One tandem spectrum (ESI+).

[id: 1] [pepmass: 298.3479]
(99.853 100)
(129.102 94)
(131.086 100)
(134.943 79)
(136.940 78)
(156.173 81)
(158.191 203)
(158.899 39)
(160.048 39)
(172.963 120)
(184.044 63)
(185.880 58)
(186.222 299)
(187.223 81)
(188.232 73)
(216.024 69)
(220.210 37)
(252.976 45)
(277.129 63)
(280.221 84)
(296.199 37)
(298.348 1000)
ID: Tentative composition C20H44N+. Eluted at 6.2 min.

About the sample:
Source: Porites
Acquired on: maXis
Study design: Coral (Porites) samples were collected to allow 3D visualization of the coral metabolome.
Material: coral tissue
Data set: 3D Coral Metabolomics
